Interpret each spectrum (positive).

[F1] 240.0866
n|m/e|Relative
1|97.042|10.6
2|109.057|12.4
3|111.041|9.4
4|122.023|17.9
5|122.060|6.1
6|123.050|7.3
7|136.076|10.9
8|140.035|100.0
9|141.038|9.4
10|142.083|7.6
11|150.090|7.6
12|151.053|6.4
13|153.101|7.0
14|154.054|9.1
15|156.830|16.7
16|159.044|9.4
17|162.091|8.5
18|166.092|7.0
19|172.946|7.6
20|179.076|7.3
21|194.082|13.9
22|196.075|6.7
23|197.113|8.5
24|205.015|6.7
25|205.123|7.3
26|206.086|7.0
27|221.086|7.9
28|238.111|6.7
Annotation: Losses from the precursor: CH2O2 to 194.082. Fragments with one fitting formula: 136.076 C8H10NO+, 122.060 C7H8NO+. No confident formula. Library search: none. Eluted at 0.5 min.

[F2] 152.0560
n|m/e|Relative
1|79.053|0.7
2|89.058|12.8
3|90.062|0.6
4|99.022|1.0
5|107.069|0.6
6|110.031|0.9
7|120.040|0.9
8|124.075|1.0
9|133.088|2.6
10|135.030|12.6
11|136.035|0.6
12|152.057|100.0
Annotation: Ion formula C5H6N5O+; adduct and structure open. Eluted at 0.5 min.

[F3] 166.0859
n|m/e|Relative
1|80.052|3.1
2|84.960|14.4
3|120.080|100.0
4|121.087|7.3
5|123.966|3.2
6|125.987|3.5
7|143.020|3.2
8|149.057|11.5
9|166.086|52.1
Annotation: [M+H]+ of C9H11NO2, probably Phenylalanine, NC(Cc1ccccc1)C(=O)O. Class: Carboxylic acids and derivatives. This scan alone may not settle the call. Eluted at 0.7 min.
Fragment ions: 120.080 = C8H10N+ phenylalanine immonium; 166.086 = precursor
Chance of each structure for C9H11NO2 [M+H]+: Phenylalanine, NC(Cc1ccccc1)C(=O)O: 0.85; other: 0.15

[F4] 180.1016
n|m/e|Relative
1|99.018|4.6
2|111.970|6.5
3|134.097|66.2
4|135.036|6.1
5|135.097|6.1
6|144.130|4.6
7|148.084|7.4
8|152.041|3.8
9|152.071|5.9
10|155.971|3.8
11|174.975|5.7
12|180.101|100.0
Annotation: Ion C10H14NO2+, likely [M+H]+ of C10H13NO2; structure open. Class: Carboxylic acids and derivatives. This scan alone may not settle the call. Eluted at 0.8 min.
Fragment ions: 134.097 = C9H12N+ loss of CH2O2; 152.071 = C8H10NO2+ loss of C2H4; 180.101 = precursor

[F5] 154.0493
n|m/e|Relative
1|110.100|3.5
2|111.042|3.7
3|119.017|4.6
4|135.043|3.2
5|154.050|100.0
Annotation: Ion formula probably C7H8NO3+. This scan alone may not settle the call. Eluted at 0.9 min.

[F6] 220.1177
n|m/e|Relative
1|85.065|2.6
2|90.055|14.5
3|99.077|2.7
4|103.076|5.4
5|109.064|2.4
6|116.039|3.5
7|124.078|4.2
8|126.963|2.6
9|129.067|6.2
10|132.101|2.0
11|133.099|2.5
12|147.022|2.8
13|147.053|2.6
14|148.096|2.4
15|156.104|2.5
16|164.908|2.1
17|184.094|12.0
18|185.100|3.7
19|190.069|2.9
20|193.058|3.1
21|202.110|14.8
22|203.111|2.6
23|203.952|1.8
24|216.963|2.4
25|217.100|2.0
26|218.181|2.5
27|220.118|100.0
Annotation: Ion formula C9H18NO5+; adduct and structure open. Eluted at 1.0 min.

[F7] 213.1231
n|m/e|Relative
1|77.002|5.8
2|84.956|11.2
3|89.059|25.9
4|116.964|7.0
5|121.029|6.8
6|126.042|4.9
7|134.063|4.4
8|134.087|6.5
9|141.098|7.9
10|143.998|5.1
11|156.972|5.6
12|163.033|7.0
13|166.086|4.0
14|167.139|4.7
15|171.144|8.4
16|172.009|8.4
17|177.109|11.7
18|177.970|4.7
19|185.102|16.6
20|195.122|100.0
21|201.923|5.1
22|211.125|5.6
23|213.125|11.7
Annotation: Ion formula probably C10H17N2O3+. This ion alone may not settle the call. Much of the strong signal is not assigned to this ion. Eluted at 1.2 min.

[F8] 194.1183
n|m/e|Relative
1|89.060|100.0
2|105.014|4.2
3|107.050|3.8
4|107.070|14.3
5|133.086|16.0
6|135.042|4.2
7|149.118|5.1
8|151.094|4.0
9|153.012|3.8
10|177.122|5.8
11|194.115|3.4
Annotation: Ion formula probably C11H16NO2+. Eluted at 1.3 min.

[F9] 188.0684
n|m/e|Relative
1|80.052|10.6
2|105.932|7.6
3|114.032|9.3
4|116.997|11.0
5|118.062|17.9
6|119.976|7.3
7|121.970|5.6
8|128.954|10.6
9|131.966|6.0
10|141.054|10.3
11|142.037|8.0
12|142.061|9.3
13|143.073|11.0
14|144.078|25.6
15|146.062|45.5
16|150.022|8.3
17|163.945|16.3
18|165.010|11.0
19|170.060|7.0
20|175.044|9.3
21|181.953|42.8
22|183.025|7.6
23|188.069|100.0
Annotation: Losses from the precursor: CO2 to 144.078. No confident formula. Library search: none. Eluted at 1.8 min.

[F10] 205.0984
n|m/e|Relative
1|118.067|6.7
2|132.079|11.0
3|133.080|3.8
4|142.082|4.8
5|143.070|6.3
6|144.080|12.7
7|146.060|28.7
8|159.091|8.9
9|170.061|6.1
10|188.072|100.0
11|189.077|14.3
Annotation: Losses from the precursor: NH3 to 188.072. Fragments with one fitting formula: 159.091 C10H11N2+, 144.080 C10H10N+. No confident formula. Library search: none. Eluted at 1.8 min.

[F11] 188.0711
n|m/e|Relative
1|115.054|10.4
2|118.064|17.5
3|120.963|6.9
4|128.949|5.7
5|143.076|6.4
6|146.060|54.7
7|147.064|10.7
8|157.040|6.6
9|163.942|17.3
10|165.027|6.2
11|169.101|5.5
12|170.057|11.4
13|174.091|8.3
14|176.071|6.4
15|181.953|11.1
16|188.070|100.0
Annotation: Ion formula C11H10NO2+; adduct and structure open. Eluted at 1.8 min.

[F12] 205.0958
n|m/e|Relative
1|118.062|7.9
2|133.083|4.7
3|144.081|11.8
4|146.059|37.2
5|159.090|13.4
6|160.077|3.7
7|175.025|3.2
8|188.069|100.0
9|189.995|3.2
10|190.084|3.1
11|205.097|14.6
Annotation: Losses from the precursor: NH3 to 188.069, CH2O2 to 159.090. Fragments with one fitting formula: 144.081 C10H10N+. No confident formula. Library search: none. Eluted at 1.8 min.

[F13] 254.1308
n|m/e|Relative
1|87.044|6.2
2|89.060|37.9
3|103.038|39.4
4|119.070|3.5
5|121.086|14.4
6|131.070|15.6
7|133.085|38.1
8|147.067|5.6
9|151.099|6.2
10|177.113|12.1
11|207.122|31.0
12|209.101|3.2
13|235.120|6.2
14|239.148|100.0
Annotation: No confident formula. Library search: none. Eluted at 2.0 min.

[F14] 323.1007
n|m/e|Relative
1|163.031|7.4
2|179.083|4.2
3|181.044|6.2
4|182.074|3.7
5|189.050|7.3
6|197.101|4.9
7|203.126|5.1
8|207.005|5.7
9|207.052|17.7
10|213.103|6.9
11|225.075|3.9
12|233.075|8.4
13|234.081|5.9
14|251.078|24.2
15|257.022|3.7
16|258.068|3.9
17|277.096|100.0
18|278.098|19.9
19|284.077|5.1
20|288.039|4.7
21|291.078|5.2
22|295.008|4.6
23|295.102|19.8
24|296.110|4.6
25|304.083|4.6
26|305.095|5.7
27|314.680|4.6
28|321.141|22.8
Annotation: Ion formula probably C18H15N2O4+. This scan alone may not settle the call. Eluted at 2.0 min.
Fragment ions: 207.052 = C10H9NO4+•; 277.096 = C17H13N2O2+ loss of CH2O2

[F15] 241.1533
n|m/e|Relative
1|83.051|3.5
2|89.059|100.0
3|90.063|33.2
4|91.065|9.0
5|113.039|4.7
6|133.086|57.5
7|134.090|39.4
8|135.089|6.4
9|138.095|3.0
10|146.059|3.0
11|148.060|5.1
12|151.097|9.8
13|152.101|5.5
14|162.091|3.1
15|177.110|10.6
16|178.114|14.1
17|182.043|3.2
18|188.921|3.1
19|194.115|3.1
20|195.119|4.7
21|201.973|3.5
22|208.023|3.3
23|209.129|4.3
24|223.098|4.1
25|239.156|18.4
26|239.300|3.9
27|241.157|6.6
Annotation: Fragments with one fitting formula: 133.086 C6H13O3+, 89.059 C4H9O2+. Commonly read as 133.086 (polyethylene glycol unit), 89.059 (polyethylene glycol unit), though other structures fit. No confident formula. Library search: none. Eluted at 2.0 min.

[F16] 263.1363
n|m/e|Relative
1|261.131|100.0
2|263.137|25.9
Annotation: Ion formula probably C12H20N2NaO3+. This ion alone may not settle the call. Eluted at 2.0 min.

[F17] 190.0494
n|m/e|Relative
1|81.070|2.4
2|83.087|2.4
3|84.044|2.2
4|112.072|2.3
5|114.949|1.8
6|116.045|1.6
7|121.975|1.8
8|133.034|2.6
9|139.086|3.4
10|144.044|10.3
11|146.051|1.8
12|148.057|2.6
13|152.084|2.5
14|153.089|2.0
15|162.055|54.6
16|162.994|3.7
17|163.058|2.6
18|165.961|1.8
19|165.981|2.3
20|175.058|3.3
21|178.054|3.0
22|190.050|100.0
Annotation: Tentatively Kynurenic acid, O=C(O)c1cc(=O)c2ccccc2[nH]1 (C10H7NO3, [M+H]+). This scan alone may not settle the call. Eluted at 2.0 min.
Fragment ions: 144.044 = C9H6NO+ loss of CH2O2; 162.055 = C9H8NO2+ loss of CO; 190.050 = precursor
Chance of each structure for C10H7NO3 [M+H]+: Kynurenic acid, O=C(O)c1cc(=O)c2ccccc2[nH]1: 0.53; 8-hydroxy-2-quinolinecarboxylic acid, O=C(O)c1ccc2cccc(O)c2n1: 0.04; other: 0.43

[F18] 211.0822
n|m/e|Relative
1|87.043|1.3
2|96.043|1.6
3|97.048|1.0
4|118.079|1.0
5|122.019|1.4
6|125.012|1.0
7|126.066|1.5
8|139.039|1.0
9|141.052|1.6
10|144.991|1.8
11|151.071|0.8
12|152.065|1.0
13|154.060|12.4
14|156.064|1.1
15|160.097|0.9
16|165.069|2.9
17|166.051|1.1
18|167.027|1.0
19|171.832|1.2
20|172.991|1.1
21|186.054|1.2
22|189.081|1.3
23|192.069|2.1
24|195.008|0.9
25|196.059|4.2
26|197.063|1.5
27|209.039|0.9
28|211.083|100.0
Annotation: Ion formula C8H11N4O3+; adduct and structure open. Eluted at 2.1 min.

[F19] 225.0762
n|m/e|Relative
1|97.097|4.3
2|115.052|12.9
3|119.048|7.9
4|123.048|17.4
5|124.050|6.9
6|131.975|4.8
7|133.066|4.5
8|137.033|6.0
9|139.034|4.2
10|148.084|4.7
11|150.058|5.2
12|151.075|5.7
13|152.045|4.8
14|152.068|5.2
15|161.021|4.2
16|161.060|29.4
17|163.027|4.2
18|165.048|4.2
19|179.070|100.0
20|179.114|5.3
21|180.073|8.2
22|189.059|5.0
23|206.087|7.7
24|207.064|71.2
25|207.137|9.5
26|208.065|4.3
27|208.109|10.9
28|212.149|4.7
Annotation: Ion C11H13O5+, likely [M+H]+ of C11H12O5; structure open. Eluted at 2.1 min.
Fragment ions: 151.075 = C9H11O2+ loss of C2H2O3; 161.060 = C10H9O2+ loss of CH2O2 + H2O; 179.070 = C10H11O3+ loss of CH2O2; 207.064 = C11H11O4+ loss of H2O

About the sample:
Organism or sample type: Homo sapiens
Instrument: maXis
Study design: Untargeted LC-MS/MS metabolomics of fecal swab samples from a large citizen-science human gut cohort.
Run details: clinical group: unhealthy (not otherwise specified); extract: 90% ethanol, resuspended in 50% methanol; material: feces
Data set: AmericanGut3K dataset
